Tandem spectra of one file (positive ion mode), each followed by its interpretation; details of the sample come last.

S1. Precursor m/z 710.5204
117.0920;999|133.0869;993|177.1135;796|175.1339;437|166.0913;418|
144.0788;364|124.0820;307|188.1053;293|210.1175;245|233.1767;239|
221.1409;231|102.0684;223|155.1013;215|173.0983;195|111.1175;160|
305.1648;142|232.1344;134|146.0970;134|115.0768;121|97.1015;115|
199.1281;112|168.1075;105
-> Small ions: 111.1175 C8H15+, 97.1015 C7H13+. Eluted at 1345 s.

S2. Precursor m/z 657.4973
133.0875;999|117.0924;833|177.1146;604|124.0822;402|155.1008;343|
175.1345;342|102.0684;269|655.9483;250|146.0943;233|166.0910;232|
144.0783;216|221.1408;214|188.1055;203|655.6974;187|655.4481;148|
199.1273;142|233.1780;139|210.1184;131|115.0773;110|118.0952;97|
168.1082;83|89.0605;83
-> Best ion formula, uncertain: C37H69O9+. (p = 0.53). Eluted at 1295 s.
Chance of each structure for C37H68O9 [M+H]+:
- 14% CCCCCCCCCCCCCCCOCCOCCOCCOCCOCCOCCOCCOCCOc1ccccc1
- 86% other
Peak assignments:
- 115.0773: C6H11O2+
- 117.0924: C6H13O2+

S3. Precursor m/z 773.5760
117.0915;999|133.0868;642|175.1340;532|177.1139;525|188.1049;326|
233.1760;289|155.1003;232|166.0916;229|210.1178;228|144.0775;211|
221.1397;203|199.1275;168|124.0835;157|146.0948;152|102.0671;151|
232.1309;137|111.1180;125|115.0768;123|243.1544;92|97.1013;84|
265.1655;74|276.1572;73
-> Small ions: 111.1180 C8H15+, 97.1013 C7H13+. Eluted at 1308 s.

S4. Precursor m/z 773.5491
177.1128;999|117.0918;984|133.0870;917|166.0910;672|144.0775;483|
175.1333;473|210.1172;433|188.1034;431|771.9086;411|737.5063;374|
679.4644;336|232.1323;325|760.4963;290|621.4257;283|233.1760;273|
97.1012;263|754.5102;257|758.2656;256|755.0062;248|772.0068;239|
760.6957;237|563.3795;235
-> Small ions: 97.1012 C7H13+. Eluted at 1759 s.

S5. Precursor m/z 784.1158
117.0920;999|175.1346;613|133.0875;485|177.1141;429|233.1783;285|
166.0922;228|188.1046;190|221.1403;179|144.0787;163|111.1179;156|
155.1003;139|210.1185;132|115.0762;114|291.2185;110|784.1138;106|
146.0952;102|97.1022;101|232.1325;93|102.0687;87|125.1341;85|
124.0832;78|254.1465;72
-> Small ions: 125.1341 C9H17+, 111.1179 C8H15+, 97.1022 C7H13+. Eluted at 1289 s.

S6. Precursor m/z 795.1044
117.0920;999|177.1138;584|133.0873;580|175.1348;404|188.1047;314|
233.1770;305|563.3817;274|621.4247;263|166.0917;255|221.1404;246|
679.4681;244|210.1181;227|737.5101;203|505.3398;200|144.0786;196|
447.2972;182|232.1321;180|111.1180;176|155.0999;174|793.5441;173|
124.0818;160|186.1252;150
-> Small ions: 111.1180 C8H15+. Eluted at 1287 s.

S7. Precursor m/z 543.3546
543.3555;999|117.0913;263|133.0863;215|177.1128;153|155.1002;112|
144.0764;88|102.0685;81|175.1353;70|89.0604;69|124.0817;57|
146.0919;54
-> Small ions: 89.0604 C4H9O2+. Possible markers: 89.0604 (polyethylene glycol unit). Eluted at 1350 s.

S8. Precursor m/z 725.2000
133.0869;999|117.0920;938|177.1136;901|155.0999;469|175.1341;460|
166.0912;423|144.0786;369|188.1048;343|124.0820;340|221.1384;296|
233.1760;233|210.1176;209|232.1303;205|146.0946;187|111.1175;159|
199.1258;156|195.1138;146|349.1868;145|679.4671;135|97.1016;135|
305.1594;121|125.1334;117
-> Small ions: 125.1334 C9H17+, 111.1175 C8H15+, 97.1016 C7H13+. Eluted at 1337 s.

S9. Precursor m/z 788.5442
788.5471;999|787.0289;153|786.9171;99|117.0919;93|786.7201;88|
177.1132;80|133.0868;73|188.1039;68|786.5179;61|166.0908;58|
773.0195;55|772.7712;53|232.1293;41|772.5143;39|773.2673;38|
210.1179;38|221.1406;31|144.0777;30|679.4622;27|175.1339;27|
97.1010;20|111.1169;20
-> Small ions: 111.1169 C8H15+, 97.1010 C7H13+. Eluted at 1760 s.

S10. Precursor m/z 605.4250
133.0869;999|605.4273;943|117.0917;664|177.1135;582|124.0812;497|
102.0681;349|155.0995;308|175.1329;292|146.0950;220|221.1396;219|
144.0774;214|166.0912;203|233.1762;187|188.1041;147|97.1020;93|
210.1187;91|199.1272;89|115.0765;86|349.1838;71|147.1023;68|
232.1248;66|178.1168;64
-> [M+Na]+ of C30H62O10; a weak lead is Polidocanol, CCCCCCCCCCCCOCCOCCOCCOCCOCCOCCOCCOCCOCCO or something close to it. This scan alone may not settle the call. (p = 0.54). Eluted at 1261 s.
Chance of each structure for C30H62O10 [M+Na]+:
- 54% Polidocanol, CCCCCCCCCCCCOCCOCCOCCOCCOCCOCCOCCOCCOCCO
- 46% other
Peak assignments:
- 97.1020: C7H13+
- 115.0765: C6H11O2+
- 117.0917: C6H13O2+
- 147.1023: C7H15O3+
- 349.1838: C14H30NaO8+
- 605.4273: C30H62NaO10+ precursor

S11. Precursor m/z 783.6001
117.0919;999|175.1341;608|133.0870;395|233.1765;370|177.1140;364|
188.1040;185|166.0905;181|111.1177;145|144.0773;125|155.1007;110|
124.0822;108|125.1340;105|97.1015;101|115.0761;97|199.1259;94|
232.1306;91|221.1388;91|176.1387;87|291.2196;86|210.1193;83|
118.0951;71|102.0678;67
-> Small ions: 125.1340 C9H17+, 111.1177 C8H15+, 97.1015 C7H13+. Eluted at 1320 s.

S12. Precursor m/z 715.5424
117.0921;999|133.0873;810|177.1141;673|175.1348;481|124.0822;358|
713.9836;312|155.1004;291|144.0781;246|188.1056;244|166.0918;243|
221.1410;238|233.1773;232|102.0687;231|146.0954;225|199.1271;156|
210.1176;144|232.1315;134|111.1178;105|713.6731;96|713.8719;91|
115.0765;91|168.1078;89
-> Small ions: 111.1178 C8H15+. Eluted at 1282 s.

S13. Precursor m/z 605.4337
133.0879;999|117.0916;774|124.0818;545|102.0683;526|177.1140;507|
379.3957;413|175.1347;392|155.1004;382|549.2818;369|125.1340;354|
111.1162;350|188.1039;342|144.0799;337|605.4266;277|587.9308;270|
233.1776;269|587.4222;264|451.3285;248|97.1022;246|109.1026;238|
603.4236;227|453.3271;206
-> Neutral losses: H2O to 587.4222. Small ions: 125.1340 C9H17+, 111.1162 C8H15+, 109.1026 C8H13+, 97.1022 C7H13+. Eluted at 1364 s.

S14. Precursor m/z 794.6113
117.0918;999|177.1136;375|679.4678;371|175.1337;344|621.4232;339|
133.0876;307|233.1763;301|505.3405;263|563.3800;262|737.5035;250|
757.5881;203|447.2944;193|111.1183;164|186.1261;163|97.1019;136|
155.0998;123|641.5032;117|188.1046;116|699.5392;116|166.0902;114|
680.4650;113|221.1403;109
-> Small ions: 111.1183 C8H15+, 97.1019 C7H13+. Eluted at 1339 s.

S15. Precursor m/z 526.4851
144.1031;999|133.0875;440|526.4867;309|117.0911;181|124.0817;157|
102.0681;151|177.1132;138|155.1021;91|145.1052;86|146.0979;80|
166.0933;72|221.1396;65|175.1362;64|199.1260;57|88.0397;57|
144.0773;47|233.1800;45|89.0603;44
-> Best ion formula, uncertain: C32H64NO4+. (p = 0.65). Eluted at 1313 s.
Peak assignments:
- 88.0397: C3H6NO2+
- 117.0911: C6H13O2+
- 144.1031: C7H14NO2+
- 146.0979: C10H12N+
- 526.4867: C32H64NO4+ precursor

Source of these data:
Organism: Nostoc calcicola
Mass spectrometer: impact
Fraction: BB1
Dataset: Fractionation of strain 142 and 5
